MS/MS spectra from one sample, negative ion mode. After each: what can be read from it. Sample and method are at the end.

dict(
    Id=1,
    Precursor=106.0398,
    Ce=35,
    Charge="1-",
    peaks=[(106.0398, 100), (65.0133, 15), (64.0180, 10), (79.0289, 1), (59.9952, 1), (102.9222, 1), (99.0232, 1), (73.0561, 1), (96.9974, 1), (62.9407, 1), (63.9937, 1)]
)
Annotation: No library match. No confident formula. Precursor loses HCN to 79.0289. Small ions: 79.0289 C4H3N2-. tR 15.1 min.

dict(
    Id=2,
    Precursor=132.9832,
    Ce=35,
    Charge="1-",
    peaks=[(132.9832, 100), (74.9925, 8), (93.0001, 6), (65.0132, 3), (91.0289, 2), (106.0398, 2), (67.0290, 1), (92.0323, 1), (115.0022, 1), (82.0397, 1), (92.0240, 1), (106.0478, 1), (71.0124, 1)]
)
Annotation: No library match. No confident formula. Small ions: 71.0124 C3H3O2-. tR 15.4 min.

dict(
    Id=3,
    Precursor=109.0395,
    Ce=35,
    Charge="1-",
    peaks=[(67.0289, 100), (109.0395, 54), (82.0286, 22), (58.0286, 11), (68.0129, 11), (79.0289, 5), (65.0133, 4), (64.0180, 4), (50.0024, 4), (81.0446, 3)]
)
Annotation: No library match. No confident formula. Precursor loses HCN to 82.0286, C2H2O to 67.0289. Small ions: 82.0286 C4H4NO-, 68.0129 C3H2NO-, 67.0289 C3H3N2-. tR 15.2 min.

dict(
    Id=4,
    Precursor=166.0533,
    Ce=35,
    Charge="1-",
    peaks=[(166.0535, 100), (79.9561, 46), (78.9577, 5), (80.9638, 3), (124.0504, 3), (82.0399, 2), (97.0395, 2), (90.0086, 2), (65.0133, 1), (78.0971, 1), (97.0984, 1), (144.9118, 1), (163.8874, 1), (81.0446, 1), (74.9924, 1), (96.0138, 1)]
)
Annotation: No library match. No confident formula. tR 15.2 min.

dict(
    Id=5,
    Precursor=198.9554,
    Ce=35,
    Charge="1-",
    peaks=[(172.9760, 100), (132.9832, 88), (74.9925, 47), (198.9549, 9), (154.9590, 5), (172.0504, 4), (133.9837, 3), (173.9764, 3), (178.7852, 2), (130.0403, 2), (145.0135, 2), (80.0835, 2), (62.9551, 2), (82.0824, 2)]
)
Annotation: Reads as inorganic or metal-containing ion. tR 15.1 min.

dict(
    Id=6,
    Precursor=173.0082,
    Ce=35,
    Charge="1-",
    peaks=[(85.0283, 100, "C4H5O2-"), (129.0182, 19, "C5H5O4-"), (132.9833, 15), (154.9589, 13), (111.0076, 10, "C5H3O3-"), (74.9926, 7), (90.9701, 3), (154.9475, 2), (173.0085, 1, "C6H5O6- (precursor)"), (133.9841, 1)]
)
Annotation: Likely Aconitic acid, O=C(O)C=C(CC(=O)O)C(=O)O (C6H6O6, [M-H]-). Likely class: Carboxylic acids and derivatives. tR 15.2 min.
Candidates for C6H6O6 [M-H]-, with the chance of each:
- 0.85 Aconitic acid, O=C(O)C=C(CC(=O)O)C(=O)O
- 0.15 something else

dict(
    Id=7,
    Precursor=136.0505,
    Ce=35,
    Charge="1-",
    peaks=[(136.0506, 100, "C6H6N3O- (precursor)"), (109.0392, 41, "C5H5N2O-"), (96.0316, 40, "C4H4N2O-•"), (118.0399, 39, "C6H4N3-"), (106.0399, 35, "C5H4N3-"), (63.9612, 32), (65.0132, 25, "C3HN2-"), (93.0332, 24), (108.0556, 20, "C5H6N3-"), (67.0289, 18, "C3H3N2-"), (64.9769, 17), (53.0813, 16), (95.1297, 16), (50.9615, 14)]
)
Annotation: Likely formula C6H7N3O ([M-H]-, ion C6H6N3O-). tR 15.2 min.

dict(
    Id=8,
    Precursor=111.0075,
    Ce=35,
    peaks=[(111.0076, 100, "C5H3O3- (precursor)"), (67.0177, 16, "C4H3O-"), (68.0129, 4), (85.0283, 3), (58.0286, 2), (68.9970, 1, "C3HO2-"), (93.9800, 1)]
)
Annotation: Likely formula C5H4O3 ([M-H]-, ion C5H3O3-). tR 15.1 min.

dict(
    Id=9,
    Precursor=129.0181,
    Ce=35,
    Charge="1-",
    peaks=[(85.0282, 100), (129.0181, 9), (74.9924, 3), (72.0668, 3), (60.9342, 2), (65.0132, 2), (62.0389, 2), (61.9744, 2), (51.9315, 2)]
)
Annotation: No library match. No confident formula. Precursor loses CO2 to 85.0282. Small ions: 85.0282 C4H5O2-. tR 15.3 min.

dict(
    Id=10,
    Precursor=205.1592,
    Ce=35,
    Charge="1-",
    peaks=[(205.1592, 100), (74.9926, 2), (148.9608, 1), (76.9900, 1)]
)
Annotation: Ion formula probably C14H21O-. tR 15.3 min.

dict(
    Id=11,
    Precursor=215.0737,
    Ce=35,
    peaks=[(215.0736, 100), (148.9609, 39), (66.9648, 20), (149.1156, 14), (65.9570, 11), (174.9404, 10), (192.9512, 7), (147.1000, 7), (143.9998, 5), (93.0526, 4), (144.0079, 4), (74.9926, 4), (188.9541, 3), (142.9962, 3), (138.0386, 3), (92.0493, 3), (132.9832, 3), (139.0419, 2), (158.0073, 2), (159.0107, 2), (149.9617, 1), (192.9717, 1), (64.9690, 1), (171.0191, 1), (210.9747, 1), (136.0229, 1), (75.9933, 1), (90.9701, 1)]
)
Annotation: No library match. No confident formula. tR 15.2 min.

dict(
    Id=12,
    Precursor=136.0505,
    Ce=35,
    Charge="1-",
    peaks=[(136.0506, 100, "C6H6N3O- (precursor)"), (96.0318, 38, "C4H4N2O-•"), (106.0398, 34, "C5H4N3-"), (118.0399, 31, "C6H4N3-"), (67.0291, 22, "C3H3N2-"), (109.0396, 22, "C5H5N2O-"), (95.0236, 19, "C4H3N2O-"), (65.9973, 18, "C3NO-"), (63.0906, 18), (63.9613, 17), (65.0133, 17, "C3HN2-"), (108.0552, 16, "C5H6N3-"), (63.9864, 15), (82.0151, 15), (93.0335, 15), (63.0541, 15)]
)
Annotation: Ion formula probably C6H6N3O-. This scan alone may not settle the call. tR 15.4 min.

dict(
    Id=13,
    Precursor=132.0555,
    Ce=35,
    peaks=[(91.0289, 100, "C5H3N2-"), (132.0556, 84, "C7H6N3- (precursor)"), (67.0289, 74, "C3H3N2-"), (105.0445, 29, "C6H5N2-"), (81.0446, 16), (74.9925, 16), (65.0132, 14, "C3HN2-"), (64.0180, 9, "C4H2N-"), (93.0000, 7), (102.9220, 5), (50.0023, 4, "C3N-"), (77.0132, 4), (105.9453, 3), (109.1086, 3)]
)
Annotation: Ion formula probably C7H6N3-. This spectrum alone may not be enough to confirm it. tR 15.2 min.

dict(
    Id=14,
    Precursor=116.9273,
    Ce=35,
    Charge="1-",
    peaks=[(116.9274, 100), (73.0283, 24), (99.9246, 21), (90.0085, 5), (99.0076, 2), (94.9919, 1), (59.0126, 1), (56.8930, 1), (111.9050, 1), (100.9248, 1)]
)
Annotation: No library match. No confident formula. The spectrum may be mixed. tR 15.3 min.

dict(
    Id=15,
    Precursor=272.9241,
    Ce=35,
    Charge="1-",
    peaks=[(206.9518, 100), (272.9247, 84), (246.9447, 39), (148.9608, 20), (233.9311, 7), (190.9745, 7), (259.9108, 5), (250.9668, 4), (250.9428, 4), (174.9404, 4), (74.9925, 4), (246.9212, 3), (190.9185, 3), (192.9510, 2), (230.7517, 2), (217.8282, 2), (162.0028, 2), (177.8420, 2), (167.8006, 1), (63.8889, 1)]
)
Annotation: Reads as inorganic or metal-containing ion. tR 15.3 min.

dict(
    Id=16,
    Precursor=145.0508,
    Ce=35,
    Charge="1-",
    peaks=[(118.0399, 100, "C6H4N3-"), (145.0510, 44, "C7H5N4- (precursor)"), (100.9246, 17), (77.0133, 8, "C4HN2-"), (65.0132, 6, "C3HN2-"), (103.1356, 5), (106.8982, 5), (77.9060, 5), (133.0705, 4)]
)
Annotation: Likely formula C7H6N4 ([M-H]-, ion C7H5N4-). tR 15.2 min.

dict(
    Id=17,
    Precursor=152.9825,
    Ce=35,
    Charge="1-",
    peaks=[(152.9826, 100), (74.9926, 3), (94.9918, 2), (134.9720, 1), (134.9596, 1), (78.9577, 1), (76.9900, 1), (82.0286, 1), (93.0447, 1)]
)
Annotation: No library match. No confident formula. tR 15.2 min.

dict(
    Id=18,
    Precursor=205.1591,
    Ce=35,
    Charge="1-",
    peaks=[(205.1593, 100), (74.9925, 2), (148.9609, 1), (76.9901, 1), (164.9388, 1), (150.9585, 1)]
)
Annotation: Ion formula probably C14H21O-. This scan alone may not settle the call. tR 15.1 min.

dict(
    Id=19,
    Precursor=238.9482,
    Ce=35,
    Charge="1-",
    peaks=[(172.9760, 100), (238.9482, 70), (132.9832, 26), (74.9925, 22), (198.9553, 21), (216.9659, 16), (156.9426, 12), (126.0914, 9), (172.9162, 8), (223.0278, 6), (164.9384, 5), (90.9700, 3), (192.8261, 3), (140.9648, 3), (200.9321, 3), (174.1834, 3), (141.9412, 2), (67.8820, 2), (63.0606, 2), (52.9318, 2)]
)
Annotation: Reads as inorganic or metal-containing ion. tR 15.3 min.

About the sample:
Mass spectrometer: Q Exactive
This injection: run type: standard; material: standard mix of compounds in water; method: HILIC negative mode DDA; chromatography: HILIC; SeQuant ZIC- pHILIC (150 x 2.1mm,5um); sample source: Standards
Dataset: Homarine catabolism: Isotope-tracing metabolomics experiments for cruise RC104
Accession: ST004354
